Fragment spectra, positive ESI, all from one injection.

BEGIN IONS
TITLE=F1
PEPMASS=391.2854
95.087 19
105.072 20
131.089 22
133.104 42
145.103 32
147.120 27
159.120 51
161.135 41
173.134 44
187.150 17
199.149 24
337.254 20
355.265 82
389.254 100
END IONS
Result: Ion C24H39O4+, likely [M+H]+ of C24H38O4; structure open. Class: Steroids and steroid derivatives. Retention 5.0 min.
Ranked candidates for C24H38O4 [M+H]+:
  0.06 3beta,7beta-Dihydroxychol-5-en-24-oic Acid, CC(CCC(=O)O)C1CCC2C3C(O)C=C4CC(O)CCC4(C)C3CCC12C
  0.06 CC(CCC(=O)O)C1CCC2C3CC(=O)C4CC(O)CCC4(C)C3CCC12C
  0.88 none of these
Peak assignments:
  m/z 355.265 C24H35O2+
  m/z 337.254 C24H33O+
  m/z 199.149 C15H19+
  m/z 187.150 C14H19+
  m/z 173.134 C13H17+
  m/z 161.135 C12H17+
  m/z 159.120 C12H15+
  m/z 147.120 C11H15+
  m/z 145.103 C11H13+
  m/z 133.104 C10H13+
  m/z 131.089 C10H11+
  m/z 105.072 C8H9+
  m/z 95.087 C7H11+

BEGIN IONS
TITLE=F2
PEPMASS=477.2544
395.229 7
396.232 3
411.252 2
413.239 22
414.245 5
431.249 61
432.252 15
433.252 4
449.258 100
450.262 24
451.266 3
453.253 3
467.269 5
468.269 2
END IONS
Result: Neutral losses: CH2O2 to 431.249, CH2O2 + H2O to 413.239. Candidate ion formulas, none certain: C25H38N2O5P+ 0.09. Retention 5.4 min.

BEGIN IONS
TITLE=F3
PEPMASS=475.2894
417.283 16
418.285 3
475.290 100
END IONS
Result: Ion C22H44NaO9+, likely [M+Na]+ of C22H44O9; structure open. This scan alone may not settle the call. Retention 5.8 min.
Ranked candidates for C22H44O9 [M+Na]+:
  0.33 CCCCCCCCOCCOCCOCCOCCOCCOCCOCC(=O)O
  0.67 none of these
Peak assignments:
  m/z 475.290 C22H44NaO9+ precursor
  m/z 417.283 C20H42NaO7+

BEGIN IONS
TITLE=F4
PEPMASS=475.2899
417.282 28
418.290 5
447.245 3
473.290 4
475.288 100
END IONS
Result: Best ion formula, uncertain: C22H44NaO9+. This scan alone may not settle the call. Retention 5.9 min.

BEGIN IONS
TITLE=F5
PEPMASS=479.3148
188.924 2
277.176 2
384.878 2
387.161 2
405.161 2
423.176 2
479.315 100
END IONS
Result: Composition C29H44NaO4+; not identified further. This ion alone may not settle the call. Retention 6.3 min.

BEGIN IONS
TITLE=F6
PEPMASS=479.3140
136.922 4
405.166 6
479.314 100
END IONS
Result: Composition C29H44NaO4+; not identified further. This ion alone may not settle the call. Retention 6.3 min.

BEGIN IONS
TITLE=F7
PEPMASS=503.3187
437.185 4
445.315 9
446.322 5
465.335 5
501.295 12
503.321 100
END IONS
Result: Best ion formula, uncertain: C24H48NaO9+. This scan alone may not settle the call. Retention 6.6 min.

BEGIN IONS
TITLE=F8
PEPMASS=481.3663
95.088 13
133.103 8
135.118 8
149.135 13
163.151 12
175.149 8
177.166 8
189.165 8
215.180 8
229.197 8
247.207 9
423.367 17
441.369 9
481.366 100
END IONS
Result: Ion C30H50NaO3+, likely [M+Na]+ of C30H50O3; structure open. This scan alone may not settle the call. Retention 7.3 min.
Peak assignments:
  m/z 481.366 C30H50NaO3+ precursor
  m/z 177.166 C13H21+
  m/z 163.151 C12H19+
  m/z 149.135 C11H17+
  m/z 135.118 C10H15+
  m/z 133.103 C10H13+
  m/z 95.088 C7H11+

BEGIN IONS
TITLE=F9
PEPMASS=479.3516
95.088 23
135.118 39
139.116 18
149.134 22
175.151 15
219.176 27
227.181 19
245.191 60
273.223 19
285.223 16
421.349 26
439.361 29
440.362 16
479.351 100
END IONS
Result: By mass alone: 95.088 C7H11+. Candidate ion formulas, none certain: C32H47O3+ 0.20; C27H47N2O5+ 0.11. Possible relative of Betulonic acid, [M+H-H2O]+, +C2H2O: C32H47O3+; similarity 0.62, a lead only. Retention 7.4 min.

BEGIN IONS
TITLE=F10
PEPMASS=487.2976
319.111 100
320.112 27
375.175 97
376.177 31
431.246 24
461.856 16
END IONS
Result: [M+H]+ of C29H43O4P; best candidate, uncertain: CC(C)(C)c1cc2c(c(C(C)(C)C)c1)OP(=O)(O)Oc1c(cc(C(C)(C)C)cc1C(C)(C)C)C2. Class: Organic phosphoric acids and derivatives. Retention 7.6 min.
Ranked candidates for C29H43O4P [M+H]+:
  0.50 CC(C)(C)c1cc2c(c(C(C)(C)C)c1)OP(=O)(O)Oc1c(cc(C(C)(C)C)cc1C(C)(C)C)C2
  0.04 CC(C)(C)c1ccc2c(C(C)(C)C)c1Cc1c(C(C)(C)C)ccc(c1C(C)(C)C)OP(=O)(O)O2
  0.04 COP1(=O)Oc2c(cc(C(C)(C)C)cc2C(C)(C)C)-c2cc(C(C)(C)C)cc(C(C)(C)C)c2O1
  0.04 CC(C)(C)c1cc2c(c(C(C)(C)C)c1)Cc1c(cc(C(C)(C)C)cc1C(C)(C)C)OP(=O)(O)O2
  0.38 none of these
Peak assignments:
  m/z 375.175 C21H28O4P+
  m/z 319.111 C17H20O4P+

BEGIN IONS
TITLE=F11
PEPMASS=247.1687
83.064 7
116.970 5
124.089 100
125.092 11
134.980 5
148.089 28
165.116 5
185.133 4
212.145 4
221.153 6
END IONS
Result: Best ion formula, uncertain: C12H19N6+. Retention 7.7 min.
Peak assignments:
  m/z 221.153 C10H17N6+
  m/z 165.116 C8H13N4+
  m/z 148.089 C8H10N3+
  m/z 124.089 C6H10N3+

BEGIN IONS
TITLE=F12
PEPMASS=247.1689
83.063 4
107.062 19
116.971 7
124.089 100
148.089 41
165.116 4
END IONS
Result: Best ion formula, uncertain: C12H19N6+. Retention 8.2 min.
Peak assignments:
  m/z 165.116 C8H13N4+
  m/z 148.089 C8H10N3+
  m/z 124.089 C6H10N3+
  m/z 107.062 C6H7N2+
  m/z 83.063 C4H7N2+

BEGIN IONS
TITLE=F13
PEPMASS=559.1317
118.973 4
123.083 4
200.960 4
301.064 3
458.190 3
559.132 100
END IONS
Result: Reads as siloxane background ion. This scan alone may not settle the call. Retention 8.4 min.

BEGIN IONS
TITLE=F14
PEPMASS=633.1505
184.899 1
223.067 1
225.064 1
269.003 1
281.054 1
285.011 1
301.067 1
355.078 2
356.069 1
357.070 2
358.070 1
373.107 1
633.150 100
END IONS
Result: Reads as siloxane background ion. Retention 9.0 min.

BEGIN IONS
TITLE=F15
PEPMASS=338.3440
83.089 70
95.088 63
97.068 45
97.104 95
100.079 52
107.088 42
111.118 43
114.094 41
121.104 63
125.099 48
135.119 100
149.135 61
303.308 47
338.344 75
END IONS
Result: Ion C22H44NO+, likely [M+H]+ of C22H43NO; structure open. Class: Fatty Acyls. Retention 9.2 min.
Peak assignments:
  m/z 338.344 C22H44NO+ precursor
  m/z 303.308 C22H39+
  m/z 149.135 C11H17+
  m/z 135.119 C10H15+
  m/z 125.099 C8H13O+
  m/z 121.104 C9H13+
  m/z 114.094 C6H12NO+
  m/z 111.118 C8H15+
  m/z 107.088 C8H11+
  m/z 95.088 C7H11+

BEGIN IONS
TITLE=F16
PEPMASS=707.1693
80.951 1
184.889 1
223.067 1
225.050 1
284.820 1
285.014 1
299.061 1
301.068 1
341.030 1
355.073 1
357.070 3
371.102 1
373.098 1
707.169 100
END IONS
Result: Reads as siloxane background ion. This scan alone may not settle the call. Retention 9.5 min.

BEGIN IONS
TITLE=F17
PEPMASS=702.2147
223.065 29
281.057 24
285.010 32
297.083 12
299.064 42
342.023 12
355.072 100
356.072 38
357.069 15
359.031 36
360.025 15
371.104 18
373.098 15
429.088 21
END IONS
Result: Reads as siloxane background ion. Retention 9.5 min.

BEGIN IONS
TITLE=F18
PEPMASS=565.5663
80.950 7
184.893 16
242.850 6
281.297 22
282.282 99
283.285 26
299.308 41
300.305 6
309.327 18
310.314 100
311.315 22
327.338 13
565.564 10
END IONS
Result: Likely N-[2-(hexadecanoylamino)ethyl]octadecanamide, CCCCCCCCCCCCCCCCCC(=O)NCCNC(=O)CCCCCCCCCCCCCCC or a close isomer (C36H72N2O2, [M+H]+). Class: Fatty Acyls. Retention 9.7 min.
Ranked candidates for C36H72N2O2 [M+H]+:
  0.73 N-[2-(hexadecanoylamino)ethyl]octadecanamide, CCCCCCCCCCCCCCCCCC(=O)NCCNC(=O)CCCCCCCCCCCCCCC
  0.27 none of these
Peak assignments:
  m/z 327.338 C20H43N2O+
  m/z 310.314 C20H40NO+
  m/z 309.327 C20H41N2+
  m/z 299.308 C18H39N2O+
  m/z 282.282 C18H36NO+
  m/z 281.297 C18H37N2+

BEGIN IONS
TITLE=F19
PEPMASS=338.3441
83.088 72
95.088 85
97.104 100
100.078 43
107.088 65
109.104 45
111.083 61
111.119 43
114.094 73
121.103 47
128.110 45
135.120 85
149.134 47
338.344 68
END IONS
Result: Composition C22H44NO+; not identified further. Class: Fatty Acyls. Retention 9.8 min.
Peak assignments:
  m/z 338.344 C22H44NO+ precursor
  m/z 149.134 C11H17+
  m/z 135.120 C10H15+
  m/z 128.110 C7H14NO+
  m/z 121.103 C9H13+
  m/z 114.094 C6H12NO+
  m/z 111.119 C8H15+
  m/z 111.083 C7H11O+
  m/z 109.104 C8H13+
  m/z 107.088 C8H11+
  m/z 100.078 C5H10NO+
  m/z 95.088 C7H11+
  m/z 83.088 C6H11+

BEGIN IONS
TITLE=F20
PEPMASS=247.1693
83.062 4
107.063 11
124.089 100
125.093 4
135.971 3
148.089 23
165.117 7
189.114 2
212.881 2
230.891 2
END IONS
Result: Best ion formula, uncertain: C12H19N6+. Retention 9.8 min.
Peak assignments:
  m/z 165.117 C8H13N4+
  m/z 148.089 C8H10N3+
  m/z 124.089 C6H10N3+
  m/z 107.063 C6H7N2+

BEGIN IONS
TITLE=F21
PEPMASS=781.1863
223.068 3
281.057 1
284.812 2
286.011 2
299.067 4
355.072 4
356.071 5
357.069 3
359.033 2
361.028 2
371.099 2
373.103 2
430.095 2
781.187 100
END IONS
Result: Reads as siloxane background ion. This scan alone may not settle the call. Retention 10.0 min.

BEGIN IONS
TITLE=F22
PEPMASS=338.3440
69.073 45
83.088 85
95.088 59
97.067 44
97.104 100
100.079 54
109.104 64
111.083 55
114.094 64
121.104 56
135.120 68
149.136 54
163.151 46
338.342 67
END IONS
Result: Ion C22H44NO+, likely [M+H]+ of C22H43NO; structure open. Retention 10.2 min.
Peak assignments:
  m/z 338.342 C22H44NO+ precursor
  m/z 163.151 C12H19+
  m/z 149.136 C11H17+
  m/z 121.104 C9H13+
  m/z 114.094 C6H12NO+
  m/z 111.083 C7H11O+
  m/z 97.104 C7H13+
  m/z 97.067 C6H9O+
  m/z 95.088 C7H11+
  m/z 83.088 C6H11+

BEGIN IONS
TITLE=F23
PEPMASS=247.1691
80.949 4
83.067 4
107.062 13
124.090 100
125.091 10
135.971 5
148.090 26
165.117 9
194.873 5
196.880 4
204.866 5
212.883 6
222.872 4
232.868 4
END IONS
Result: Possibly a dimer of the ion at 124.090. Candidate ion formulas, none certain: C16H23O2+ 0.10. Retention 10.4 min.

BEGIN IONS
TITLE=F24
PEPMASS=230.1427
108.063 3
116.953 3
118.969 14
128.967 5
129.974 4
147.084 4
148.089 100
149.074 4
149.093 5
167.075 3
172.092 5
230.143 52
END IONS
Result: Best ion formula, uncertain: C12H16N5+. Retention 10.7 min.
Peak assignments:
  m/z 230.143 C12H16N5+ precursor
  m/z 148.089 C8H10N3+

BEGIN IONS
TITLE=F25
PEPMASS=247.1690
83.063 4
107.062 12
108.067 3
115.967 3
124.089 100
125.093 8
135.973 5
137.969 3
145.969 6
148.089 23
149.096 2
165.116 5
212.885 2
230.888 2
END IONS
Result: Best ion formula, uncertain: C12H19N6+. Retention 10.9 min.
Peak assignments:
  m/z 165.116 C8H13N4+
  m/z 148.089 C8H10N3+
  m/z 124.089 C6H10N3+
  m/z 107.062 C6H7N2+

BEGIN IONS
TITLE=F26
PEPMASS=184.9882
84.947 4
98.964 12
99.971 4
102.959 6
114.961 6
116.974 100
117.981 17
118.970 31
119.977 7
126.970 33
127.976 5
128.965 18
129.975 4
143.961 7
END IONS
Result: Reads as inorganic or metal-containing ion. Retention 10.9 min.

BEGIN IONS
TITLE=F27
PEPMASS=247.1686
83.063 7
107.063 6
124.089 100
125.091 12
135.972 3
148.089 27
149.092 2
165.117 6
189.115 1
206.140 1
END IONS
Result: Best ion formula, uncertain: C12H19N6+. Retention 11.4 min.
Peak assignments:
  m/z 165.117 C8H13N4+
  m/z 148.089 C8H10N3+
  m/z 124.089 C6H10N3+
  m/z 107.063 C6H7N2+

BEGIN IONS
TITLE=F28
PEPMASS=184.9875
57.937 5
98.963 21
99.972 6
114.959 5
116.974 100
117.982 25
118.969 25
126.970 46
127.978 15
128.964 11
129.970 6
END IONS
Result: Reads as inorganic or metal-containing ion. Retention 11.6 min.

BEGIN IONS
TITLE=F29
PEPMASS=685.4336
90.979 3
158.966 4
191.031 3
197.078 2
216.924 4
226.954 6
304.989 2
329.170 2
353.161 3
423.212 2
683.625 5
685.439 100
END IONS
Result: Reads as siloxane background ion. This scan alone may not settle the call. Retention 11.7 min.

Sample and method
Sample origin: Mus musculus
Mass spectrometer: maXis
Time: day 9 of C21
Genotype: TH-Cre
Treatment: activating DREADD virus with C21
Material: feces
Keywords: mouse, enteric nervous system
MassIVE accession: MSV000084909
